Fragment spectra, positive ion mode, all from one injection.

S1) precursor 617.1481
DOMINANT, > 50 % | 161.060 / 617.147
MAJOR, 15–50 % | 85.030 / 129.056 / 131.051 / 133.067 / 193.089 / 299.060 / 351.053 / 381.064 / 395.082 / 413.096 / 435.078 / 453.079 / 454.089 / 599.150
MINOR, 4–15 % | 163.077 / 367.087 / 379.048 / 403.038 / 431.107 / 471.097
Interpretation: Tentatively 2''-O-rhamnosylisoorietin, CC1OC(OC2C(c3c(O)cc4oc(-c5ccc(O)c(O)c5)cc(=O)c4c3O)OC(CO)C(O)C2O)C(O)C(O)C1O or a related isomer (C27H30O15, [M+Na]+). Observed at 179 s.
Peaks:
m/z 617.147 precursor
m/z 454.089 C21H19NaO10+•
m/z 453.079 C21H18NaO10+
m/z 435.078 C16H19O14+
m/z 381.064 C11H18NaO13+
m/z 379.048 C11H16NaO13+
m/z 351.053 C10H16NaO12+
m/z 299.060 C7H16NaO11+
m/z 163.077 C10H11O2+
m/z 161.060 C10H9O2+

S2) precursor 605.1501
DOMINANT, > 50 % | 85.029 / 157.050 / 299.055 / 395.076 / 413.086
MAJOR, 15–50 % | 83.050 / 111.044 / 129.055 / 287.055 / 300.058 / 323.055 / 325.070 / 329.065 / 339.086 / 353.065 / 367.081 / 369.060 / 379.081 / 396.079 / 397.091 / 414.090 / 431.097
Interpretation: C28H29O15+; most likely C28H28O15 as [M+H]+. No structure assigned. Likely class: Flavonoids. Observed at 181 s.
Peaks:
m/z 431.097 C21H19O10+
m/z 413.086 C21H17O9+
m/z 397.091 C21H17O8+
m/z 395.076 C21H15O8+
m/z 379.081 C21H15O7+
m/z 367.081 C20H15O7+
m/z 353.065 C19H13O7+
m/z 339.086 C19H15O6+
m/z 329.065 C17H13O7+
m/z 325.070 C18H13O6+
m/z 323.055 C18H11O6+
m/z 299.055 C16H11O6+
m/z 287.055 C15H11O6+
m/z 157.050 C7H9O4+
m/z 129.055 C6H9O3+
m/z 111.044 C6H7O2+
m/z 85.029 C4H5O2+
m/z 83.050 C5H7O+

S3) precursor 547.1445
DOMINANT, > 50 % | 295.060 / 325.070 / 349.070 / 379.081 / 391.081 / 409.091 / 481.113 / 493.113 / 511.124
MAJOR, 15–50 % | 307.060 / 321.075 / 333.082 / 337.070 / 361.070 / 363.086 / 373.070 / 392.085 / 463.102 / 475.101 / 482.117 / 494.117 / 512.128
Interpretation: Ion formula C26H27O13+; adduct and structure open. Likely class: Flavonoids. Observed at 182 s.
Peaks:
m/z 511.124 C26H23O11+ (2 H2O lost)
m/z 493.113 C26H21O10+ (3 H2O lost)
m/z 481.113 C25H21O10+ (CH6O3 lost)
m/z 463.102 C25H19O9+ (CH8O4 lost)
m/z 379.081 C21H15O7+
m/z 363.086 C21H15O6+
m/z 349.070 C20H13O6+
m/z 333.082 C13H17O10+
m/z 325.070 C18H13O6+
m/z 321.075 C19H13O5+
m/z 307.060 C18H11O5+
m/z 295.060 C17H11O5+

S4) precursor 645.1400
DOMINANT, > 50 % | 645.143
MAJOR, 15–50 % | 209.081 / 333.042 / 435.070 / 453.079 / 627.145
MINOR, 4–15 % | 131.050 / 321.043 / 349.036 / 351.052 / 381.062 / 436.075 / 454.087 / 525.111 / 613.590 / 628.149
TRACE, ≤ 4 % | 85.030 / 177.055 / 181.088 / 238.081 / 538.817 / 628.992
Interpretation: Tentative composition C28H30NaO16+. This scan alone may not settle the call. Observed at 183 s.
Peaks:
m/z 645.143 precursor
m/z 454.087 C21H19NaO10+•
m/z 453.079 C21H18NaO10+
m/z 435.070 C21H16NaO9+
m/z 381.062 C20H13O8+
m/z 351.052 C19H11O7+
m/z 333.042 C10H14NaO11+
m/z 321.043 C9H14NaO11+
m/z 209.081 C11H13O4+
m/z 177.055 C10H9O3+
m/z 131.050 C9H7O+

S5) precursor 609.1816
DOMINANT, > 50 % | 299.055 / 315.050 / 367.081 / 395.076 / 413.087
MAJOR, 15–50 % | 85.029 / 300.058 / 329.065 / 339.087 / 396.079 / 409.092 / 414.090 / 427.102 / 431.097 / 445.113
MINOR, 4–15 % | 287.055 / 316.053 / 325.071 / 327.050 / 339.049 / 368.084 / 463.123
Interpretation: Ion formula C28H33O15+; adduct and structure open. Likely class: Flavonoids. Observed at 185 s.
Peaks:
m/z 463.123 C22H23O11+
m/z 445.113 C22H21O10+
m/z 431.097 C21H19O10+
m/z 427.102 C22H19O9+
m/z 413.087 C21H17O9+
m/z 367.081 C20H15O7+
m/z 339.087 C19H15O6+
m/z 329.065 C17H13O7+
m/z 327.050 C17H11O7+
m/z 325.071 C18H13O6+
m/z 315.050 C16H11O7+
m/z 299.055 C16H11O6+
m/z 287.055 C15H11O6+
m/z 85.029 C4H5O2+

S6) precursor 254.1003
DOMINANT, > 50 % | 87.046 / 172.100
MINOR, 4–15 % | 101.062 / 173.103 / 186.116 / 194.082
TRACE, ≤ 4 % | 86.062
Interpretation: Ion formula C10H17NNaO5+; adduct and structure open. Another ion of the same compound would help confirm this. Some main peaks are unassigned, so the spectrum may be mixed. Observed at 190 s.

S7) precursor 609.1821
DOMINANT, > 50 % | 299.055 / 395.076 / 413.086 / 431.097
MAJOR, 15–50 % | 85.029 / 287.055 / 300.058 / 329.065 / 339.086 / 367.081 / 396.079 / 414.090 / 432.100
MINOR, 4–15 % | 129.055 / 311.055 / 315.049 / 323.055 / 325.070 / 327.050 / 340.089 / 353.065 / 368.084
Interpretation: C28H33O15+; most likely C28H32O15 as [M+H]+. No structure assigned. Observed at 191 s.
Peaks:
m/z 431.097 C21H19O10+
m/z 413.086 C21H17O9+
m/z 367.081 C20H15O7+
m/z 353.065 C19H13O7+
m/z 339.086 C19H15O6+
m/z 329.065 C17H13O7+
m/z 327.050 C17H11O7+
m/z 323.055 C18H11O6+
m/z 311.055 C17H11O6+
m/z 299.055 C16H11O6+
m/z 287.055 C15H11O6+
m/z 129.055 C6H9O3+
m/z 85.029 C4H5O2+

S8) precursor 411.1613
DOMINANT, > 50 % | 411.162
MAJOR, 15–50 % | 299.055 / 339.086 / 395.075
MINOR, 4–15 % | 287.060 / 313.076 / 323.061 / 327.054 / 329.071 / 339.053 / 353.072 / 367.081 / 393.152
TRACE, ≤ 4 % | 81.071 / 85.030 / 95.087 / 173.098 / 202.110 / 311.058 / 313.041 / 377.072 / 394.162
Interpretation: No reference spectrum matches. No formula scored well. Precursor loses H2O to 393.152. Observed at 191 s.

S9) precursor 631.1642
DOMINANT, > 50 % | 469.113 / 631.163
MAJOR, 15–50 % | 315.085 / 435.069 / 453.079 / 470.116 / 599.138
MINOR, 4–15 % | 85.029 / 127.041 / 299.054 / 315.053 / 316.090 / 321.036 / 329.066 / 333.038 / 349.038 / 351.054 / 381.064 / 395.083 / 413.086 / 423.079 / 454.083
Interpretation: C28H32NaO15+; most likely C28H32O15 as [M+Na]+. No structure assigned. This scan alone may not settle the call. Observed at 195 s.
Peaks:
m/z 631.163 precursor
m/z 599.138 C27H28NaO14+ (CH4O lost)
m/z 469.113 C22H22NaO10+
m/z 453.079 C21H18NaO10+
m/z 435.069 C21H16NaO9+
m/z 423.079 C15H19O14+
m/z 413.086 C19H18NaO9+
m/z 395.083 C14H19O13+
m/z 381.064 C11H18NaO13+
m/z 351.054 C10H16NaO12+
m/z 349.038 C10H14NaO12+
m/z 333.038 C17H10NaO6+
m/z 315.085 C15H16NaO6+
m/z 315.053 C7H16NaO12+
m/z 299.054 C14H12NaO6+
m/z 85.029 C4H5O2+

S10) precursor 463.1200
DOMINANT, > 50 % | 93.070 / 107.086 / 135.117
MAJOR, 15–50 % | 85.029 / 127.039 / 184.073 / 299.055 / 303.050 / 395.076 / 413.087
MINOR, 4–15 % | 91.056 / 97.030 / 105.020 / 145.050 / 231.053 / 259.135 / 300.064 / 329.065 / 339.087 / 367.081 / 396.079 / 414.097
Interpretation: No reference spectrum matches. No formula scored well. Small ions: 135.117 C10H15+, 127.039 C6H7O3+, 107.086 C8H11+, 93.070 C7H9+, 85.029 C4H5O2+. Observed at 195 s.

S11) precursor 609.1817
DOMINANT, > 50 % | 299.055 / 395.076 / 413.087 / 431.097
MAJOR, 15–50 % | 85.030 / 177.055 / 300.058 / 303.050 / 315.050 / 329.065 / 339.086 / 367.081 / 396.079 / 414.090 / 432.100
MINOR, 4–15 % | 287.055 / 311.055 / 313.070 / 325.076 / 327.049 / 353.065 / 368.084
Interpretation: C28H33O15+; most likely C28H32O15 as [M+H]+. No structure assigned. Likely class: Flavonoids. Observed at 197 s.
Peaks:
m/z 431.097 C21H19O10+
m/z 413.087 C21H17O9+
m/z 367.081 C20H15O7+
m/z 353.065 C19H13O7+
m/z 339.086 C19H15O6+
m/z 329.065 C17H13O7+
m/z 327.049 C17H11O7+
m/z 315.050 C16H11O7+
m/z 313.070 C17H13O6+
m/z 311.055 C17H11O6+
m/z 303.050 C15H11O7+
m/z 299.055 C16H11O6+
m/z 287.055 C15H11O6+
m/z 177.055 C10H9O3+

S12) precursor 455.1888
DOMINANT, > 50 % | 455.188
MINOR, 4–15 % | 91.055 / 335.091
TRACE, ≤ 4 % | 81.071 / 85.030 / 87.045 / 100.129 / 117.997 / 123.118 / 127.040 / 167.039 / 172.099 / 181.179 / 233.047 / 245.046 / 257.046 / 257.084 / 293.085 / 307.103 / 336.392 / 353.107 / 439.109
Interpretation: [M+Na]+ of C20H32O10; best candidate, uncertain: 1,4,7,14,17,20-hexaoxacyclohexacosane-8,13,21,26-tetrone, O=C1CCCCC(=O)OCCOCCOC(=O)CCCCC(=O)OCCOCCO1. Likely class: Carboxylic acids and derivatives. Another ion of the same compound would help confirm this. Observed at 198 s.
Peaks:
m/z 455.188 precursor
m/z 307.103 C12H19O9+
m/z 293.085 C9H18NaO9+
m/z 245.046 C13H9O5+
m/z 123.118 C9H15+
m/z 91.055 C7H7+
m/z 87.045 C4H7O2+
m/z 85.030 C4H5O2+
m/z 81.071 C6H9+

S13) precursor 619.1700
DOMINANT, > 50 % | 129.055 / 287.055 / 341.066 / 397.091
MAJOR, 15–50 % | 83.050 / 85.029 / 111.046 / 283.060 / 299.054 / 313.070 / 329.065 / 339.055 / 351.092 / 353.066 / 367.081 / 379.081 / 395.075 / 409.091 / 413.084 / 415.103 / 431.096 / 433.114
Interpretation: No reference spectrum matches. No formula scored well. Small ions: 85.029 C4H5O2+, 83.050 C5H7O+. Observed at 199 s.

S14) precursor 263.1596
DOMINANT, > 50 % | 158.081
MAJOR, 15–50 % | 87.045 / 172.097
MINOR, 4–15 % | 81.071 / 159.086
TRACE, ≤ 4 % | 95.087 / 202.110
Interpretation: Tentative composition C11H23N2O5+. Observed at 201 s.
Candidates, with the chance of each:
NCCOCCOCCNC(=O)CCCC(=O)O as [M+H]+ (0.06)
2-(butanoylamino)-5-ethoxy-5-oxopentanoic acid, CCCC(=O)NC(CCC(=O)OCC)C(=O)O as [M+NH4]+ (0.06)
none of these (0.88)
Peaks:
m/z 172.097 C8H14NO3+ (C3H9NO2 lost)
m/z 158.081 C7H12NO3+
m/z 87.045 C4H7O2+

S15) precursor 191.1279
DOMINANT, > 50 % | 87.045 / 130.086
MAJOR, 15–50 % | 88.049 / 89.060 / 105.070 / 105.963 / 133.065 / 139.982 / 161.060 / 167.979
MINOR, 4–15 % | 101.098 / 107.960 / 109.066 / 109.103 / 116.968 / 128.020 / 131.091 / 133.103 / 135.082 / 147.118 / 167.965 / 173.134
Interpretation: C9H19O4+; most likely C9H18O4 as [M+H]+. No structure assigned. Some main peaks are unassigned, so the spectrum may be mixed. Observed at 202 s.

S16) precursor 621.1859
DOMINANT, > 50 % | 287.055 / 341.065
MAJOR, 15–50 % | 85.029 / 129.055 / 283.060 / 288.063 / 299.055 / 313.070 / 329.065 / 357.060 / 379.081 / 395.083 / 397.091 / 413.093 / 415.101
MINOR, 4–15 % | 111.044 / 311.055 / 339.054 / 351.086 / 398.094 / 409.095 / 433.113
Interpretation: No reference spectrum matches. No formula scored well. Small ions: 111.044 C6H7O2+, 85.029 C4H5O2+. Observed at 202 s.

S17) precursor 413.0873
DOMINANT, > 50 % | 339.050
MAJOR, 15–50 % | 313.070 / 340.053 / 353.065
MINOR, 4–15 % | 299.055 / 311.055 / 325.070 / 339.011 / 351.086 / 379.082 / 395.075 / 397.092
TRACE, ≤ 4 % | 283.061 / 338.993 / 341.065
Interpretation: Tentative composition C21H17O9+. May be an in-source fragment. Observed at 204 s.
Peaks:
m/z 353.065 C19H13O7+ (C2H4O2 lost)
m/z 351.086 C20H15O6+ (CH2O3 lost)
m/z 339.050 C18H11O7+ (C3H6O2 lost)
m/z 325.070 C18H13O6+ (C3H4O3 lost)
m/z 311.055 C17H11O6+
m/z 299.055 C16H11O6+

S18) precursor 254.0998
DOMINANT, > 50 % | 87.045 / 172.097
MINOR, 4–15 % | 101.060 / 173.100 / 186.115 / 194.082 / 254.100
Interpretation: [M+Na]+ of C10H17NO5; best candidate, uncertain: 2-[acetyl(2-acetyloxyethyl)amino]ethyl acetate, CC(=O)OCCN(CCOC(C)=O)C(C)=O. Likely class: Carboxylic acids and derivatives. Observed at 205 s.
Candidates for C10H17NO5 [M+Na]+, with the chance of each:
2-[acetyl(2-acetyloxyethyl)amino]ethyl acetate, CC(=O)OCCN(CCOC(C)=O)C(C)=O (0.65)
none of these (0.35)
Peaks:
m/z 254.100 precursor
m/z 194.082 C10H12NO3+ (H5NaO2 lost)
m/z 172.097 C8H14NO3+ (C2H3NaO2 lost)
m/z 101.060 C5H9O2+
m/z 87.045 C4H7O2+

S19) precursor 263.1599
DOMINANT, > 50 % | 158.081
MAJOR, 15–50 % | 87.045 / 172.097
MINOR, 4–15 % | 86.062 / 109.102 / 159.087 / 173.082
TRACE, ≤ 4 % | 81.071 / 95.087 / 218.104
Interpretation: Tentative composition C11H23N2O5+. Observed at 207 s.
Candidates, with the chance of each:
NCCOCCOCCNC(=O)CCCC(=O)O as [M+H]+ (0.06)
2-(butanoylamino)-5-ethoxy-5-oxopentanoic acid, CCCC(=O)NC(CCC(=O)OCC)C(=O)O as [M+NH4]+ (0.06)
none of these (0.88)
Peaks:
m/z 172.097 C8H14NO3+ (C3H9NO2 lost)
m/z 158.081 C7H12NO3+
m/z 109.102 C8H13+
m/z 87.045 C4H7O2+

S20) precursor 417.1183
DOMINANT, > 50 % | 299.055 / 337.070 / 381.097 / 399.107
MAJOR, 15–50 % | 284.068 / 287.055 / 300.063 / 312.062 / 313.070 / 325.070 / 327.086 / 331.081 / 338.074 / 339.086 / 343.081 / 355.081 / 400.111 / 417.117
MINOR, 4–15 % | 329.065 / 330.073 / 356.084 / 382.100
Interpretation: Tentatively CC1OC(c2c(O)cc(O)c3c(=O)cc(-c4ccc(O)c(O)c4)oc23)CC(O)C1O or a related isomer (C21H20O9, [M+H]+). Likely class: Flavonoids. Observed at 208 s.
Candidates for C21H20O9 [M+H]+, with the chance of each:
CC1OC(c2c(O)cc(O)c3c(=O)cc(-c4ccc(O)c(O)c4)oc23)CC(O)C1O (0.13)
CC1OC(c2c(O)cc3oc(-c4ccc(O)c(O)c4)cc(=O)c3c2O)CC(O)C1O (0.04)
none of these (0.83)
Peaks:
m/z 417.117 precursor
m/z 399.107 C21H19O8+ (H2O lost)
m/z 381.097 C21H17O7+ (2 H2O lost)
m/z 355.081 C19H15O7+ (C2H6O2 lost)
m/z 343.081 C18H15O7+ (C3H6O2 lost)
m/z 337.070 C19H13O6+ (C2H8O3 lost)
m/z 331.081 C17H15O7+ (C4H6O2 lost)
m/z 330.073 C17H14O7+•
m/z 327.086 C18H15O6+ (C3H6O3 lost)
m/z 300.063 C16H12O6+•
m/z 299.055 C16H11O6+
m/z 287.055 C15H11O6+
m/z 284.068 C16H12O5+•

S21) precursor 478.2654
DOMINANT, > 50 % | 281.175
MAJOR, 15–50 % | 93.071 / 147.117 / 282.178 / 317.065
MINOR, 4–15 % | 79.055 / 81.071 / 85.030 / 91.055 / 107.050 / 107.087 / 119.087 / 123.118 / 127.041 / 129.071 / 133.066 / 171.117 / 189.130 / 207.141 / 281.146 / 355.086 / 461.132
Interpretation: C22H40NO10+; most likely C22H36O10 as [M+NH4]+. No structure assigned. This scan alone may not settle the call. Observed at 209 s.
Peaks:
m/z 281.175 C16H25O4+
m/z 171.117 C13H15+
m/z 147.117 C11H15+
m/z 133.066 C9H9O+
m/z 123.118 C9H15+
m/z 107.087 C8H11+
m/z 107.050 C7H7O+
m/z 91.055 C7H7+
m/z 79.055 C6H7+

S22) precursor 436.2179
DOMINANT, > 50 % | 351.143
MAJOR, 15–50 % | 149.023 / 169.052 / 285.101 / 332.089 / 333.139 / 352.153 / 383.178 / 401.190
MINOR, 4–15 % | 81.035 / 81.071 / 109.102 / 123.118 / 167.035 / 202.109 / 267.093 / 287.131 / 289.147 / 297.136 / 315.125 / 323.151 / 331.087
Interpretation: C19H34NO10+; most likely C19H30O10 as [M+NH4]+. No structure assigned. Observed at 209 s.
Peaks:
m/z 352.153 C18H24O7+•
m/z 351.143 C18H23O7+ (CH11NO3 lost)
m/z 323.151 C17H23O6+
m/z 169.052 C11H7NO+•
m/z 149.023 C8H5O3+
m/z 123.118 C9H15+
m/z 109.102 C8H13+
m/z 81.071 C6H9+
m/z 81.035 C5H5O+

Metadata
Organism: Zea mays
MS platform: Q-Exactive
Health: healthy
Method: Q-Exactive LC-MS/MS
Dataset: 3D-Maize I
Accession: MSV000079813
